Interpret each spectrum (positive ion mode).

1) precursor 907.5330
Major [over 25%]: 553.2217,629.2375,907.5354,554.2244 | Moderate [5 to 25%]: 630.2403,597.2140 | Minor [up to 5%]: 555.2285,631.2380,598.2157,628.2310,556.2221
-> Ion formula probably C55H72N4NaO6+. Retention 778 s.
Possible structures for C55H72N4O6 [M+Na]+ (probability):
  Pheophytin-b, C=Cc1c(C)c2cc3nc(c4c5[nH]c(cc6nc(cc1[nH]2)C(C=O)=C6CC)c(C)c5C(=O)C4C(=O)OC)C(CCC(=O)OCC=C(C)CCCC(C)CCCC(C)CCCC(C)C)C3C 0.12
  none of these 0.88

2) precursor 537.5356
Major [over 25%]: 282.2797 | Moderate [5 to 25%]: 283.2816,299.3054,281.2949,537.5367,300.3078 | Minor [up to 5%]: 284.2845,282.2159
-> Fragments: 299.3054 C18H39N2O+, 282.2797 C18H36NO+. Tentatively N-[2-(hexadecanoylamino)ethyl]hexadecanamide, CCCCCCCCCCCCCCCC(=O)NCCNC(=O)CCCCCCCCCCCCCCC or a related isomer (C34H68N2O2, [M+H]+). Retention 719 s.
Possible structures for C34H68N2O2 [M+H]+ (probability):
  N-[2-(hexadecanoylamino)ethyl]hexadecanamide, CCCCCCCCCCCCCCCC(=O)NCCNC(=O)CCCCCCCCCCCCCCC 0.68
  none of these 0.32

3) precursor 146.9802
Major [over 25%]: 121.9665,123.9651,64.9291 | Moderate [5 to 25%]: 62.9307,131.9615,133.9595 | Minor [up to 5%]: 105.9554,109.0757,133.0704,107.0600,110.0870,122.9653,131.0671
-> Likely inorganic or metal-containing ion. Retention 788 s.

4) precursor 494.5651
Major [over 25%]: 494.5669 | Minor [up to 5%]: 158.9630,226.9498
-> Ion formula probably C34H72N+. A better scan would help confirm this. Retention 773 s.

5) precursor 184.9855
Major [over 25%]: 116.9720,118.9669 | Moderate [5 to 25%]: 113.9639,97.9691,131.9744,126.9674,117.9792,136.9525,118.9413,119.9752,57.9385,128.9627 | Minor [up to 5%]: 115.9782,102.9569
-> Likely inorganic or metal-containing ion. Retention 795 s.

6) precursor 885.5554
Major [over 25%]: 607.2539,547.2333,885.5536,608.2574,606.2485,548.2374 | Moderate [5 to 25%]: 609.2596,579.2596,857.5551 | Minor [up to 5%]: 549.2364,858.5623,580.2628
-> Main product ions: 857.5551 C54H73N4O5+, 607.2539 C35H35N4O6+, 579.2596 C34H35N4O5+, 547.2333 C33H31N4O4+. Likely formula C55H72N4O6 ([M+H]+, ion C55H73N4O6+). Class: Tetrapyrroles and derivatives. Retention 778 s.
Possible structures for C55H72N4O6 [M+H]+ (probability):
  C=CC1=C(C)C2=NC1=CC1=NC(=C(CC)C1=CO)C=c1[nH]c3c(c1C)C(=O)C(C(=O)OC)C=3C1=NC(=C2)C(C)C1CCC(=O)OCC=C(C)CCCC(C)CCCC(C)CCCC(C)C 0.30
  C=CC1=C(C)C2=NC1=CC1=NC(=CC3=NC4=C(C5=NC(=C2)C(C)C5CCC(=O)OCC=C(C)CCCC(C)CCCC(C)CCCC(C)C)C(O)(C(=O)OC)C(=O)C4=C3C)C(CC)=C1C 0.07
  C=CC1=C2C=C3N=C(C=c4[nH]c5c(c4C)C(=O)C(C(=O)OC)C=5C4=NC(=CC(=N2)C1=CO)C(C)C4CCC(=O)OCC=C(C)CCCC(C)CCCC(C)CCCC(C)C)C(CC)=C3C 0.04
  none of these 0.59

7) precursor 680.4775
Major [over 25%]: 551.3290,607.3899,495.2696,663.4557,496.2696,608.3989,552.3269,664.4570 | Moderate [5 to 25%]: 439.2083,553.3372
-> Peaks explained: 607.3899 C38H56O4P+, 551.3290 C34H48O4P+. [M+NH4]+ of C42H63O4P, probably Tris(2,4-di-tert-butylphenyl)phosphate, CC(C)(C)c1ccc(OP(=O)(Oc2ccc(C(C)(C)C)cc2C(C)(C)C)Oc2ccc(C(C)(C)C)cc2C(C)(C)C)c(C(C)(C)C)c1. Class: Organic phosphoric acids and derivatives. Retention 710 s.
Possible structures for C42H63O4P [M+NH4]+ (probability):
  Tris(2,4-di-tert-butylphenyl)phosphate, CC(C)(C)c1ccc(OP(=O)(Oc2ccc(C(C)(C)C)cc2C(C)(C)C)Oc2ccc(C(C)(C)C)cc2C(C)(C)C)c(C(C)(C)C)c1 0.80
  none of these 0.20

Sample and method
Source given for the study: food metagenome
Instrument: maXis
Study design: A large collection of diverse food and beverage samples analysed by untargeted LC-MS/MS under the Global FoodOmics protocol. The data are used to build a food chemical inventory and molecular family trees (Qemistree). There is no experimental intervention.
This injection: method: dilution 5x; material: yunnan hong cha
Data set: GFOP - subsets - Qemistree
Tags: food, global foodomics
